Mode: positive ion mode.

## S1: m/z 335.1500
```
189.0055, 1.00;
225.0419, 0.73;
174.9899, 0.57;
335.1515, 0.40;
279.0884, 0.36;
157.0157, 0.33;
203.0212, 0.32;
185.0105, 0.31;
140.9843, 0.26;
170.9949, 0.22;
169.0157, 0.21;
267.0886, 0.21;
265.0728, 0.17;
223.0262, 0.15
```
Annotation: Probably not a sample metabolite as such: nickel adduct ion, NiC16H27N3O+. Estimated probability 0.84. RT = 489 s

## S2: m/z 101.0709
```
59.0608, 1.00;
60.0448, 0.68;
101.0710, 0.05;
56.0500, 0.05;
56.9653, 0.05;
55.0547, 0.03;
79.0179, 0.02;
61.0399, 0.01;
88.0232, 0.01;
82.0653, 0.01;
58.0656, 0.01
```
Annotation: Precursor loses C2H2O to 59.0608. Assigned ions: 60.0448 C2H6NO+, 59.0608 C2H7N2+. Best ion formula, uncertain: C4H9N2O+. Estimated probability 0.88. RT = 489 s

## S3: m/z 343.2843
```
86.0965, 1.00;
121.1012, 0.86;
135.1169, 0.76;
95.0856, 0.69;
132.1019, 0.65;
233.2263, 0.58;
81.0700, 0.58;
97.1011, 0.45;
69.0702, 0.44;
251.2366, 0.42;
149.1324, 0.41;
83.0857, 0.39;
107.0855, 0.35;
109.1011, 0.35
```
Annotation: Fragments with one fitting formula: 135.1169 C10H15+, 132.1019 C6H14NO2+, 121.1012 C9H13+, 95.0856 C7H11+, 86.0965 C5H12N+. RT = 489 s

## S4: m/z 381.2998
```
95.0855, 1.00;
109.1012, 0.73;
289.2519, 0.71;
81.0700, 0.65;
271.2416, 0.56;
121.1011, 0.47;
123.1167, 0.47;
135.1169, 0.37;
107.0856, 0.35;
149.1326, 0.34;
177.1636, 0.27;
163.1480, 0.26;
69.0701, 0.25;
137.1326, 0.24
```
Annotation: Fragment formulas: 289.2519 C20H33O+, 271.2416 C20H31+, 121.1011 C9H13+, 109.1012 C8H13+, 95.0855 C7H11+, 81.0700 C6H9+. Likely formula C23H40O4 ([M+H]+, ion C23H41O4+). Estimated probability 0.95. RT = 490 s

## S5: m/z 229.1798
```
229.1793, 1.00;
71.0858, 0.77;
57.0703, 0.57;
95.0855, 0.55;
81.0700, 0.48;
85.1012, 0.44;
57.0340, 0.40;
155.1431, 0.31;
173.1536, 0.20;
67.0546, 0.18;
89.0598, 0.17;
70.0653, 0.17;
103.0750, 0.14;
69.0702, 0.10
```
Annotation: Fragments with one fitting formula: 95.0855 C7H11+, 85.1012 C6H13+, 81.0700 C6H9+, 71.0858 C5H11+, 57.0703 C4H9+. RT = 490 s

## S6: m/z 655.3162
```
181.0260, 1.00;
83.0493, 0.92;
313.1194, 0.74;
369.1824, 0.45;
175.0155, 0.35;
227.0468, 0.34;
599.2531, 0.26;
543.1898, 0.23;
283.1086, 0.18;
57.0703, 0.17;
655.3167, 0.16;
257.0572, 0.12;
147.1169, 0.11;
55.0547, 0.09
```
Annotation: Precursor loses C4H8 to 599.2531. Fragment formulas: 369.1824 C19H30O5P+, 313.1194 C15H22O5P+, 181.0260 C5H10O5P+, 83.0493 C5H7O+. Best ion formula, uncertain: C33H53O9P2+. Estimated probability 0.66. RT = 490 s.
Possible structures for C33H52O9P2 [M+H]+ (probability): 0.13 CC(C)(C)c1ccc(OP(=O)(O)OCC2(CO)COP(=O)(Oc3ccc(C(C)(C)C)cc3C(C)(C)C)OC2)c(C(C)(C)C)c1 (in silico) | 0.87 none of these

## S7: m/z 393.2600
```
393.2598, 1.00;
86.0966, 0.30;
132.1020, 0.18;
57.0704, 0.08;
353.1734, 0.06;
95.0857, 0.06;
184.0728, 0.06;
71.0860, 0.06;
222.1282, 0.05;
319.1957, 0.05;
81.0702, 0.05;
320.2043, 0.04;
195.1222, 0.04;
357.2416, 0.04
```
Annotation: Fragments with one fitting formula: 132.1020 C6H14NO2+, 95.0857 C7H11+, 86.0966 C5H12N+, 71.0860 C5H11+, 57.0704 C4H9+. Ranked ion formulas (unconfirmed): C18H37N2O7+, score 0.15. RT = 491 s

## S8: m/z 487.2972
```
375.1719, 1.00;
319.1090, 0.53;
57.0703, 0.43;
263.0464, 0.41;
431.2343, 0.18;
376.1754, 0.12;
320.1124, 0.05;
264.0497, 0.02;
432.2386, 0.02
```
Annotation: Precursor loses C4H8 to 431.2343. Peaks explained: 375.1719 C21H28O4P+, 319.1090 C17H20O4P+, 263.0464 C13H12O4P+, 57.0703 C4H9+. [M+H]+ of C29H43O4P; best candidate, uncertain: CC(C)(C)c1cc2c(c(C(C)(C)C)c1)OP(=O)(O)Oc1c(cc(C(C)(C)C)cc1C(C)(C)C)C2. Estimated probability 0.53. RT = 491 s.
Possible structures for C29H43O4P [M+H]+ (probability): 0.53 CC(C)(C)c1cc2c(c(C(C)(C)C)c1)OP(=O)(O)Oc1c(cc(C(C)(C)C)cc1C(C)(C)C)C2 | 0.04 CC(C)(C)c1ccc2c(C(C)(C)C)c1Cc1c(C(C)(C)C)ccc(c1C(C)(C)C)OP(=O)(O)O2 | 0.04 COP1(=O)Oc2c(cc(C(C)(C)C)cc2C(C)(C)C)-c2cc(C(C)(C)C)cc(C(C)(C)C)c2O1 | 0.04 CC(C)(C)c1cc2c(c(C(C)(C)C)c1)Cc1c(cc(C(C)(C)C)cc1C(C)(C)C)OP(=O)(O)O2 | 0.35 none of these

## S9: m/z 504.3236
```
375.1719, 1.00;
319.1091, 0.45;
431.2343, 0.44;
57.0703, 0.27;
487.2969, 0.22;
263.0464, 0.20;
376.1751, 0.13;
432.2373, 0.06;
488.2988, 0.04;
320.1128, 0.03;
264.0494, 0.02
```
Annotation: Precursor loses NH3 to 487.2969. [M+NH4]+ of C29H43O4P; best candidate, uncertain: CC(C)(C)c1cc2c(c(C(C)(C)C)c1)OP(=O)(O)Oc1c(cc(C(C)(C)C)cc1C(C)(C)C)C2. Estimated probability 0.62. RT = 492 s.
Possible structures for C29H43O4P [M+NH4]+ (probability): 0.62 CC(C)(C)c1cc2c(c(C(C)(C)C)c1)OP(=O)(O)Oc1c(cc(C(C)(C)C)cc1C(C)(C)C)C2 | 0.38 none of these

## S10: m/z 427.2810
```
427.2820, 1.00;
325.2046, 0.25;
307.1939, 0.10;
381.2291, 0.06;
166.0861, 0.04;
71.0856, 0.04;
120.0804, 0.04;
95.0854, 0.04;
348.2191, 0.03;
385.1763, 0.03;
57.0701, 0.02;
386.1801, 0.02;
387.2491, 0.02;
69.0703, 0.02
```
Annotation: Fragments with one fitting formula: 120.0804 C8H10N+, 95.0854 C7H11+, 71.0856 C5H11+, 69.0703 C5H9+, 57.0701 C4H9+. RT = 492 s

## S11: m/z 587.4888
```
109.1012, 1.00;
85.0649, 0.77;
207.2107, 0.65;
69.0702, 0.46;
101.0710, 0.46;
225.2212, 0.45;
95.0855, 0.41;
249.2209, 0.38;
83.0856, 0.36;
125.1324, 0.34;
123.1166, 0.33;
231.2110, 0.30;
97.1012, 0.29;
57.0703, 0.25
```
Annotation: Ranked ion formulas (unconfirmed): C34H67O7+, score 0.87; C35H63N4O3+, score 0.12. Top candidate: [M+H]+ of C34H66O7. If C34H67O7+: fragment formulas: 207.2107 C15H27+, 109.1012 C8H13+, 85.0649 C5H9O+. RT = 492 s

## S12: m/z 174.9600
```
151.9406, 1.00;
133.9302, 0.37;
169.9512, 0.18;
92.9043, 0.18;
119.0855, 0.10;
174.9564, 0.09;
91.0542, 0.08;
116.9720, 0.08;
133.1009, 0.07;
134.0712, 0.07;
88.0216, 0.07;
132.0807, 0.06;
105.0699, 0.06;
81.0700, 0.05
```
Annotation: Likely inorganic or metal-containing ion. A better scan would help confirm this. Estimated probability 0.78. RT = 492 s

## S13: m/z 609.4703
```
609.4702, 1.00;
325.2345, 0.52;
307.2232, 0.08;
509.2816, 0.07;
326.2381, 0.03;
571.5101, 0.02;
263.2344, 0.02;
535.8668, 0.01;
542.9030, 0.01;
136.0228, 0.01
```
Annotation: Assigned ions: 325.2345 C17H34NaO4+, 307.2232 C17H32NaO3+. Best ion formula, uncertain: C34H66NaO7+. Estimated probability 0.67. RT = 493 s.
Possible structures for C34H66O7 [M+Na]+ (probability): 0.12 CCCCCCCCCCCCCCC(O)(CO)C(=O)OC(=O)C(O)(CO)CCCCCCCCCCCCCC | 0.04 CCCCCCCC(O)(CCCCCCC)C(O)C(=O)OC(=O)C(O)C(O)(CCCCCCC)CCCCCCC | 0.84 none of these

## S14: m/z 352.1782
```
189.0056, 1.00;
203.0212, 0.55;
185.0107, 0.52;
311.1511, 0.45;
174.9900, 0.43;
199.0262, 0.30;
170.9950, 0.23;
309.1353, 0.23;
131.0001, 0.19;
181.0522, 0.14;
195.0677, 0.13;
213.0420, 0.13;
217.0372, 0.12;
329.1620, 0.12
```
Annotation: Likely metal adduct ion. Estimated probability 0.76. RT = 494 s

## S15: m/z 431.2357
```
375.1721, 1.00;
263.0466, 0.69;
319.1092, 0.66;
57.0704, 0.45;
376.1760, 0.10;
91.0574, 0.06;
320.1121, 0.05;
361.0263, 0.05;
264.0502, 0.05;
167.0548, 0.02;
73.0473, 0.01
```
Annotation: Precursor loses C4H8 to 375.1721. Peaks explained: 375.1721 C21H28O4P+, 263.0466 C13H12O4P+. Likely formula C25H35O4P ([M+H]+, ion C25H36O4P+). Estimated probability 0.73. RT = 495 s

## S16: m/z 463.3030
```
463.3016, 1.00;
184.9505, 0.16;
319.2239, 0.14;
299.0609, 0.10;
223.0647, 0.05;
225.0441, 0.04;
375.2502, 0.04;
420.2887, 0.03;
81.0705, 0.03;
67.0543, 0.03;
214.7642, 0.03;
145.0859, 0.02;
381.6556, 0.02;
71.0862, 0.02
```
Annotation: Fragment formulas: 375.2502 C21H36NaO4+, 319.2239 C18H32NaO3+, 81.0705 C6H9+, 67.0543 C5H7+. Ion formula C25H44NaO6+; adduct and structure open. RT = 495 s

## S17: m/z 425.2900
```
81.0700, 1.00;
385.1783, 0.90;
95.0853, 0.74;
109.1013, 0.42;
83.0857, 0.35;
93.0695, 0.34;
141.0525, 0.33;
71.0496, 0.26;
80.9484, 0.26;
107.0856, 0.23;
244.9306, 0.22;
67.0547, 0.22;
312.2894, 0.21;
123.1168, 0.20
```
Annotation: Fragments with one fitting formula: 109.1013 C8H13+, 95.0853 C7H11+, 93.0695 C7H9+, 83.0857 C6H11+, 81.0700 C6H9+. RT = 496 s

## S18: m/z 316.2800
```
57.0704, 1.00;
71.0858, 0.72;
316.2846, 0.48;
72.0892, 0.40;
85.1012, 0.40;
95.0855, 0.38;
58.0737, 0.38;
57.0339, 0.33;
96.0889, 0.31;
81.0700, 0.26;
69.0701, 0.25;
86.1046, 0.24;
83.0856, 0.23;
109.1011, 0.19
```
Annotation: Fragments with one fitting formula: 95.0855 C7H11+, 85.1012 C6H13+, 71.0858 C5H11+, 57.0704 C4H9+, 57.0339 C3H5O+. RT = 496 s

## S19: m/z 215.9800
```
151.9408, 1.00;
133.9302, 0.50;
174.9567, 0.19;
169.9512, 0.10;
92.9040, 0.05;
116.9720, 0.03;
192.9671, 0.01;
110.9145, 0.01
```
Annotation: Likely inorganic or metal-containing ion. Estimated probability 0.80. RT = 497 s

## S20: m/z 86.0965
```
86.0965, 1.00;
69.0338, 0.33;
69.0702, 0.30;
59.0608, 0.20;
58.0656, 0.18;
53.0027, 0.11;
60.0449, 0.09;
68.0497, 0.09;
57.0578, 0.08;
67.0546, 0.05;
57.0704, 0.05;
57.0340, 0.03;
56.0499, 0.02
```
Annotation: Precursor loses NH3 to 69.0702, C2H4 to 58.0656. Fragments: 69.0702 C5H9+, 58.0656 C3H8N+. Likely formula C5H11N ([M+H]+, ion C5H12N+). RT = 497 s

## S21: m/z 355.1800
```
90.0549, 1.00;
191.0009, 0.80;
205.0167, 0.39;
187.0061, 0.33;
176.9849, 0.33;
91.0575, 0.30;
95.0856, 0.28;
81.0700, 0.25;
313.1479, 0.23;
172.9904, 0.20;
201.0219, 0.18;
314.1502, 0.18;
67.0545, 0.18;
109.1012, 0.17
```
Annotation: Fragments with one fitting formula: 109.1012 C8H13+, 95.0856 C7H11+, 90.0549 C3H8NO2+, 81.0700 C6H9+, 67.0545 C5H7+. RT = 498 s

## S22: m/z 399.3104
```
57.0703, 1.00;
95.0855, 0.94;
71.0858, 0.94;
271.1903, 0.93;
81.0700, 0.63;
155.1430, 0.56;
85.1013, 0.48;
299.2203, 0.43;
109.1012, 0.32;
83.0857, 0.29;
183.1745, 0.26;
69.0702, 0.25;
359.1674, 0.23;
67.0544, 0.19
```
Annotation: Fragment formulas: 271.1903 C15H27O4+, 155.1430 C10H19O+, 95.0855 C7H11+, 81.0700 C6H9+, 71.0858 C5H11+, 57.0703 C4H9+. Best ion formula, uncertain: C23H43O5+. Estimated probability 0.70. RT = 498 s

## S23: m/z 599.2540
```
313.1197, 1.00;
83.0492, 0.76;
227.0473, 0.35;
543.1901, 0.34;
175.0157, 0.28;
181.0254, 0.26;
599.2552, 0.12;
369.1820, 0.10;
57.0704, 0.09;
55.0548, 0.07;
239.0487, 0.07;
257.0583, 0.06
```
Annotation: Precursor loses C4H8 to 543.1901. Fragments with one fitting formula: 83.0492 C5H7O+, 57.0704 C4H9+, 55.0548 C4H7+. RT = 498 s

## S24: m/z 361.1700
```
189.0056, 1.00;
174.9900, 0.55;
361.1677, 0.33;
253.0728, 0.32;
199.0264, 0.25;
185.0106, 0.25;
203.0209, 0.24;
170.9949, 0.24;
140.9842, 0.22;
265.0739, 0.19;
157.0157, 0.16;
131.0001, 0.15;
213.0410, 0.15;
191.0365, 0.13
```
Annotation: Probably not a sample metabolite as such: nickel adduct ion, NiC17H35O2S+. Estimated probability 0.69. RT = 499 s

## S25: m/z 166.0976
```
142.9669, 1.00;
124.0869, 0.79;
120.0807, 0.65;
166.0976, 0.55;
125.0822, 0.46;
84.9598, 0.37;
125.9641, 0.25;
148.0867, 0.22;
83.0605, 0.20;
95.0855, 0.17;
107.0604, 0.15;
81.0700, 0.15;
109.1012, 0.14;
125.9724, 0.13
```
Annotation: Precursor loses H2O to 148.0867, C2H2O to 124.0869. Fragments: 148.0867 C8H10N3+, 124.0869 C6H10N3+. Likely formula C8H11N3O ([M+H]+, ion C8H12N3O+). RT = 499 s

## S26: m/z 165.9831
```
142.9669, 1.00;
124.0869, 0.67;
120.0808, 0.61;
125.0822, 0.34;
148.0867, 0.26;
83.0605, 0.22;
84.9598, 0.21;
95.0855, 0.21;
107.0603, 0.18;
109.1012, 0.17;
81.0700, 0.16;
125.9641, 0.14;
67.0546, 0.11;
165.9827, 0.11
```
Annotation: Likely inorganic or metal-containing ion. A better scan would help confirm this. Estimated probability 0.78. RT = 499 s

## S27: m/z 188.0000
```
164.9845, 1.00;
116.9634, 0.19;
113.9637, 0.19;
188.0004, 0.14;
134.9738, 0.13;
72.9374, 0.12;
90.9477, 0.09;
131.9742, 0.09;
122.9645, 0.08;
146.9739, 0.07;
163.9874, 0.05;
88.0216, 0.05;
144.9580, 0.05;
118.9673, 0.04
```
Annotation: Likely inorganic or metal-containing ion. Estimated probability 0.80. RT = 500 s

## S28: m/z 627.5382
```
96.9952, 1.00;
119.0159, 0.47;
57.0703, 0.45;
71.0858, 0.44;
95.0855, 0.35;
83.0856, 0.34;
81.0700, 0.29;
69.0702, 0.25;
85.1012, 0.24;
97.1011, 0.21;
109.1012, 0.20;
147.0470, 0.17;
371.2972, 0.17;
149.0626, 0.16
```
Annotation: Fragments with one fitting formula: 95.0855 C7H11+, 83.0856 C6H11+, 81.0700 C6H9+, 71.0858 C5H11+, 57.0703 C4H9+. Ranked ion formulas (unconfirmed): C38H75O4S+, score 0.28. RT = 501 s

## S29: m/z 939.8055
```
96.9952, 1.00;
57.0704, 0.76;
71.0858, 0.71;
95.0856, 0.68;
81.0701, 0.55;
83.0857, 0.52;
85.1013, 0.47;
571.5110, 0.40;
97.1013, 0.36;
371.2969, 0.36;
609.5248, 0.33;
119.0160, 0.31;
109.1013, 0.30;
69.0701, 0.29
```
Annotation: Fragments with one fitting formula: 95.0856 C7H11+, 83.0857 C6H11+, 81.0701 C6H9+, 71.0858 C5H11+, 57.0704 C4H9+. RT = 502 s

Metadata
Organism or sample type: Escherichia coli
Instrument: Q Exactive
Preparation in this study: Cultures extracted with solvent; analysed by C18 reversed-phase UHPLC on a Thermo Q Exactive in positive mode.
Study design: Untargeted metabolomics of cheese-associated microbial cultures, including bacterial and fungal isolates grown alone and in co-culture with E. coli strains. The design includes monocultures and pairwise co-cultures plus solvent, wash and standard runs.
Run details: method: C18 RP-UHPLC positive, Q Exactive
Project: cheese cultures - Jan 2018
Keywords: cheese, bacteria, fungi, untargeted
